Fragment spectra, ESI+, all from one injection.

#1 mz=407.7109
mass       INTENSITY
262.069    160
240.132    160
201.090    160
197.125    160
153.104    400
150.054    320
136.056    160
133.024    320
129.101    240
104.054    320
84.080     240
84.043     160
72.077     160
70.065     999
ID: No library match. No formula scored well. Fragments with one fitting formula: 84.080 C5H10N+, 70.065 C4H8N+. Commonly read as 84.080 (lysine or pipecolate immonium), 70.065 (proline immonium), though other structures fit. The spectrum may be mixed. RT = 7.3 min

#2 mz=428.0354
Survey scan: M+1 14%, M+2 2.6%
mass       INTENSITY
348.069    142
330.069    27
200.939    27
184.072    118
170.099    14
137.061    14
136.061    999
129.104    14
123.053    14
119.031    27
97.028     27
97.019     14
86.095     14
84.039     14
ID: [M+H]+ of C10H15N5O10P2; best candidate, uncertain: Adenosine 5'-diphosphate, Nc1ncnc2c1ncn2C1OC(COP(=O)(O)OP(=O)(O)O)C(O)C1O. Likely class: Purine nucleotides. A better scan would help confirm this. RT = 7.3 min.
Peak assignments: 348.069: C10H15N5O7P+
Possible structures for C10H15N5O10P2 [M+H]+ (probability): Adenosine 5'-diphosphate, Nc1ncnc2c1ncn2C1OC(COP(=O)(O)OP(=O)(O)O)C(O)C1O (0.65); Adenosine 3',5'-diphosphate, Nc1ncnc2c1ncn2C1OC(COP(=O)(O)O)C(OP(=O)(O)O)C1O (0.05); other (0.30)

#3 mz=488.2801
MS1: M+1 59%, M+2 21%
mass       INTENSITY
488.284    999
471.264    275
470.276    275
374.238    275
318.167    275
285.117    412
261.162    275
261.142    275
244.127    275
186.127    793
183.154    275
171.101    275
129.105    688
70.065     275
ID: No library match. No formula scored well. Fragments with one fitting formula: 70.065 C4H8N+. Commonly read as 70.065 (proline immonium), though other structures fit. RT = 7.3 min

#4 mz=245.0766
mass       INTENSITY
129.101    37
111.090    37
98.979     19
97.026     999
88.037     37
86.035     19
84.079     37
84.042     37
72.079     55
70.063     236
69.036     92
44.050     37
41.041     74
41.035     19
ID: Ion formula C9H13N2O6+; adduct and structure open. This ion alone may not settle the call. Much of the strong signal is not assigned to this ion. The spectrum may be mixed. RT = 7.3 min

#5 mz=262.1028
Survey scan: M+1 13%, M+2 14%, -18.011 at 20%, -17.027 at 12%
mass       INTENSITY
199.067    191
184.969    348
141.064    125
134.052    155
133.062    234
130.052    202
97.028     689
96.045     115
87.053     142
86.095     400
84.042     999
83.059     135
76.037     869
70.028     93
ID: Best ion formula, uncertain: C9H16N3O6+. This spectrum alone may not be enough to confirm it. RT = 7.3 min

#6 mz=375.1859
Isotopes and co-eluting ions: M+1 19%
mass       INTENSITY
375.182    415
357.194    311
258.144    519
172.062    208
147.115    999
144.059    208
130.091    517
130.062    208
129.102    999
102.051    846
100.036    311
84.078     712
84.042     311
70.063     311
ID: Best ion formula, uncertain: C15H27N4O7+. A better scan would help confirm this. RT = 7.3 min

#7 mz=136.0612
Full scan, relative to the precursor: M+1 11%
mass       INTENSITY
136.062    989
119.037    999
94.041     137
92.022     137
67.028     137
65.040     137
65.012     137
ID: Ion formula C5H6N5+; adduct and structure open. A better scan would help confirm this. RT = 7.3 min

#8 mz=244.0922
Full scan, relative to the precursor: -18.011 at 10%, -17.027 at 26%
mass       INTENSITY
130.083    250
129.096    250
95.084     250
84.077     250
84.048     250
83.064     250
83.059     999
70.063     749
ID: Ion formula C9H14N3O5+; adduct and structure open. This ion alone may not settle the call. RT = 7.3 min

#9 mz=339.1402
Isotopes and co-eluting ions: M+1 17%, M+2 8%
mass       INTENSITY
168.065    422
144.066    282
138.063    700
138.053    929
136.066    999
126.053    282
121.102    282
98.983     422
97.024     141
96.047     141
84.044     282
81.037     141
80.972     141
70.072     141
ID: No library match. No formula scored well. Fragments with one fitting formula: 121.102 C9H13+, 84.044 C4H6NO+. Commonly read as 84.044 (glutamate or glutamine fragment), though other structures fit. RT = 7.3 min

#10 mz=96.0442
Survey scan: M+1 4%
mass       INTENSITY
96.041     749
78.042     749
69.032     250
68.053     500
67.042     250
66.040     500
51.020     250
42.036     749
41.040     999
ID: Likely formula C5H5NO ([M+H]+, ion C5H6NO+). RT = 7.3 min

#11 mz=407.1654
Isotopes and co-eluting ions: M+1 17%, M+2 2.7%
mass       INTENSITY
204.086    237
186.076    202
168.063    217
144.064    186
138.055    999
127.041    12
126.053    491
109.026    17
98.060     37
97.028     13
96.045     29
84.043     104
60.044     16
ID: [M+H-H2O]+ of C16H28N2O11; best candidate, uncertain: NAGOS-2, CC(=O)NC1C(O)OC(CO)C(OC2OC(CO)C(O)C(O)C2NC(C)=O)C1O. Likely class: Organooxygen compounds. RT = 7.3 min.
Peak assignments: 204.086: C8H14NO5+; 186.076: C8H12NO4+; 144.064: C6H10NO3+; 138.055: C7H8NO2+; 126.053: C6H8NO2+; 84.043: C4H6NO+
Possible structures for C16H28N2O11 [M+H-H2O]+ (probability): NAGOS-2, CC(=O)NC1C(O)OC(CO)C(OC2OC(CO)C(O)C(O)C2NC(C)=O)C1O (0.69); GlcpNAc-(1->3)-GalpNAc, CC(=O)NC1C(OC2C(O)C(CO)OC(O)C2NC(C)=O)OC(CO)C(O)C1O (0.07); CC(=O)NC1C(O)OC(COC2OC(CO)C(O)C(O)C2NC(C)=O)C(O)C1O (0.03); other (0.21)

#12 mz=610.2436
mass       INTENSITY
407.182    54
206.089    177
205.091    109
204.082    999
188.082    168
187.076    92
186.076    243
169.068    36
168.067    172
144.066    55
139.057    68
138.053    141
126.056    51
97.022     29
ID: Best ion formula, uncertain: C24H40N3O15+. The spectrum may be mixed. RT = 7.3 min

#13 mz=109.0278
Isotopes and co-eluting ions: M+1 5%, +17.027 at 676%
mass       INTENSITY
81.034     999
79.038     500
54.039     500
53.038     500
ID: Best ion formula, uncertain: C6H5O2+. RT = 7.3 min.
Peak assignments: 81.034: C5H5O+; 53.038: C4H5+
Possible structures for C6H4O2 [M+H]+ (probability): 1,4-benzoquinone, O=C1C=CC(=O)C=C1 (0.35); other (0.65)

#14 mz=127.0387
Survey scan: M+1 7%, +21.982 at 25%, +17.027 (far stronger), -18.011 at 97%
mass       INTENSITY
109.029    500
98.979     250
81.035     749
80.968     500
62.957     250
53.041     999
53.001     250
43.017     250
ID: Ion formula C6H7O3+; adduct and structure open. A better scan would help confirm this. Much of the strong signal is not assigned to this ion. RT = 7.3 min

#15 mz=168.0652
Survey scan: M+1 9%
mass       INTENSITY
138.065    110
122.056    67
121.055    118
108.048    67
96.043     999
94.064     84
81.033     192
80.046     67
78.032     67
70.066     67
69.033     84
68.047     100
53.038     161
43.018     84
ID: Ion formula C8H10NO3+; adduct and structure open. Much of the strong signal is not assigned to this ion. RT = 7.3 min

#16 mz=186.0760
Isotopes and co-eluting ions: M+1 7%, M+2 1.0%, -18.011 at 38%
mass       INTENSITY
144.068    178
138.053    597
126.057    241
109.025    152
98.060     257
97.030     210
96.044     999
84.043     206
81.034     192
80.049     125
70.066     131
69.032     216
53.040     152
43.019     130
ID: Likely formula C8H15NO6 ([M+H-2H2O]+, ion C8H12NO4+). RT = 7.3 min.
Peak assignments: 98.060: C5H8NO+; 96.044: C5H6NO+; 84.043: C4H6NO+; 81.034: C5H5O+; 80.049: C5H6N+; 70.066: C4H8N+; 69.032: C4H5O+; 53.040: C4H5+
Possible structures (probability): N-acetylglucosamine, CC(=O)NC1C(O)OC(CO)C(O)C1O as [M+H-2H2O]+ (0.27); CC(=O)NC1C2OCC(O2)C(O)C1O as [M+H-H2O]+ (0.17); N-Acetyl-D-Mannosamine, CC(=O)NC(C=O)C(O)C(O)C(O)CO as [M+H-2H2O]+ (0.13); CC(=O)NC1=CC(O)C(CO)OC1O as [M+H-H2O]+ (0.04); other (0.39)

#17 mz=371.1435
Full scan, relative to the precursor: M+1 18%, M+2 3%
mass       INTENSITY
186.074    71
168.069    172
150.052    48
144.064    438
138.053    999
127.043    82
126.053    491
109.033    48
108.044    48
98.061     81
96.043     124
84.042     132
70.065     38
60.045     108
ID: Likely formula C16H22N2O8 ([M+H]+, ion C16H23N2O8+). RT = 7.3 min.
Peak assignments: 144.064: C6H10NO3+; 126.053: C6H8NO2+; 108.044: C6H6NO+; 98.061: C5H8NO+; 60.045: C2H6NO+

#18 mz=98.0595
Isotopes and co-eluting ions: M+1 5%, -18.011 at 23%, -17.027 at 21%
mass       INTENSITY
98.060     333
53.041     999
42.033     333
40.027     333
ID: Best ion formula, uncertain: C5H8NO+. A better scan would help confirm this. Much of the strong signal is not assigned to this ion. RT = 7.3 min

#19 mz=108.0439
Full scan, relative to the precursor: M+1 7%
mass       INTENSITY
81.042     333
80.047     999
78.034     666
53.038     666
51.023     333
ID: Likely formula C6H5NO ([M+H]+, ion C6H6NO+). A better scan would help confirm this. RT = 7.3 min.
Peak assignments: 78.034: C5H4N+; 53.038: C4H5+; 51.023: C4H3+
Possible structures for C6H5NO [M+H]+ (probability): Pyridine-3-carbaldehyde, O=Cc1cccnc1 (0.33); Pyridine-4-carbaldehyde, O=Cc1ccncc1 (0.05); Pyridine-2-carbaldehyde, O=Cc1ccccn1 (0.03); other (0.59)

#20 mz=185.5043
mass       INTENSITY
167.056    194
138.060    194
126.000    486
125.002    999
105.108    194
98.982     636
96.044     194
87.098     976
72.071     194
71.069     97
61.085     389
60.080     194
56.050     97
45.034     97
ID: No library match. No formula scored well. The spectrum may be mixed. RT = 7.4 min

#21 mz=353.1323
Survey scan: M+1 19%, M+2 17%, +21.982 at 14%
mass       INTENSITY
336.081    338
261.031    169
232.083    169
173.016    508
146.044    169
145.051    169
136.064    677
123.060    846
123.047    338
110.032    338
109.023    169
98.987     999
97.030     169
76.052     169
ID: Best ion formula, uncertain: C16H21N2O7+. This ion alone may not settle the call. Much of the strong signal is not assigned to this ion. RT = 7.4 min

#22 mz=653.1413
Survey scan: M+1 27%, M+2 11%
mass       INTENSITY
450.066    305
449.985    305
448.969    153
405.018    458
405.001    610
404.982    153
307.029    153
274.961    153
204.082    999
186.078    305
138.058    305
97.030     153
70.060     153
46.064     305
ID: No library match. No formula scored well. Precursor loses C8H13NO5 to 450.066. Fragments with one fitting formula: 46.064 C2H8N+. RT = 7.4 min

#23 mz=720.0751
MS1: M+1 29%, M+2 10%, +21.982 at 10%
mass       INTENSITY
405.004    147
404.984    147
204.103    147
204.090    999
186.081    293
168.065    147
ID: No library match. Formula candidates: C33H23NO16P+ (score 0.25, explains 100%). RT = 7.4 min

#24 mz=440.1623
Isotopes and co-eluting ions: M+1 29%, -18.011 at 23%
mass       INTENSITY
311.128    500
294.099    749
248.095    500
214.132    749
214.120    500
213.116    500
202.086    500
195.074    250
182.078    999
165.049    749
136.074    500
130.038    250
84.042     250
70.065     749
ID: Likely formula C19H25N3O9 ([M+H]+, ion C19H26N3O9+). A better scan would help confirm this. RT = 7.4 min.
Peak assignments: 214.132: C13H16N3+; 202.086: C12H12NO2+; 195.074: C9H11N2O3+; 165.049: C4H9N2O5+; 136.074: C8H10NO+; 70.065: C4H8N+
Possible structures for C19H25N3O9 [M+H]+ (probability): Glu-Glu-Tyr, NC(CCC(=O)O)C(=O)NC(CCC(=O)O)C(=O)NC(Cc1ccc(O)cc1)C(=O)O (0.10); NC(CCC(=O)NC(CCC(=O)O)C(=O)NC(Cc1ccc(O)cc1)C(=O)O)C(=O)O (in silico) (0.04); NC(CCC(=O)NC(CCC(=O)NC(Cc1ccc(O)cc1)C(=O)O)C(=O)O)C(=O)O (in silico) (0.03); other (0.83)

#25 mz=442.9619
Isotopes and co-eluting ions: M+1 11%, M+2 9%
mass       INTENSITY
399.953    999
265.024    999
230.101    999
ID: Best ion formula, uncertain: C9H14KN2O12P2+. This ion alone may not settle the call. RT = 7.4 min

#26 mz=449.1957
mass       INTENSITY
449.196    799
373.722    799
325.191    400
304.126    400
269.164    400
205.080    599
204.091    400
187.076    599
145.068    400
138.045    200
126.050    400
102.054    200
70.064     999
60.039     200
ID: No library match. No formula scored well. Fragments with one fitting formula: 102.054 C4H8NO2+, 70.064 C4H8N+. Commonly read as 70.064 (proline immonium), though other structures fit. The spectrum may be mixed. RT = 7.4 min

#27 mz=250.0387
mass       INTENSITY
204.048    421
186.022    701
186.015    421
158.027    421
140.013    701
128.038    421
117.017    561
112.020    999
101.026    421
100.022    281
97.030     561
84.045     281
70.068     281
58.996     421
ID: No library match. No formula scored well. Precursor loses CH2O2 + H2O to 186.022. Fragments with one fitting formula: 84.045 C4H6NO+. Commonly read as 84.045 (glutamate or glutamine fragment), though other structures fit. RT = 7.4 min

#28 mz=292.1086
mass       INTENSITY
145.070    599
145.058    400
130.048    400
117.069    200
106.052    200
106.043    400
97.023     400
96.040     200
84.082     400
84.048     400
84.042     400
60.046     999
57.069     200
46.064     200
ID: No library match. No formula scored well. Fragments with one fitting formula: 84.082 C5H10N+, 57.069 C4H9+, 46.064 C2H8N+. Commonly read as 84.082 (lysine or pipecolate immonium), though other structures fit. RT = 7.4 min

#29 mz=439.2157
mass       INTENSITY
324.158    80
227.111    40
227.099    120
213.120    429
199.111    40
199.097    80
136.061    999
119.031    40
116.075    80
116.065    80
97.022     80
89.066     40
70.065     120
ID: Likely formula C20H30N4O7 ([M+H]+, ion C20H31N4O7+). A better scan would help confirm this. RT = 7.4 min.
Peak assignments: 227.111: C8H19O7+; 227.099: C5H15N4O6+; 213.120: C5H17N4O5+; 199.111: C14H15O+; 136.061: C4H10NO4+; 70.065: C4H8N+
Possible structures for C20H30N4O7 [M+H]+ (probability): O=C(O)CCC(NC(=O)C1CCCN1)C(=O)N1CCCC1C(=O)N1CCCC1C(=O)O (in silico) (0.08); NC(CCC(=O)O)C(=O)N1CCCC1C(=O)N1CCCC1C(=O)N1CCCC1C(=O)O (in silico) (0.06); other (0.86)

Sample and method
Organism: Homo sapiens
Acquired on: ABI Sciex 6600 TripleTOF
Genotype: wild type
Material: Cultured cells
Strain: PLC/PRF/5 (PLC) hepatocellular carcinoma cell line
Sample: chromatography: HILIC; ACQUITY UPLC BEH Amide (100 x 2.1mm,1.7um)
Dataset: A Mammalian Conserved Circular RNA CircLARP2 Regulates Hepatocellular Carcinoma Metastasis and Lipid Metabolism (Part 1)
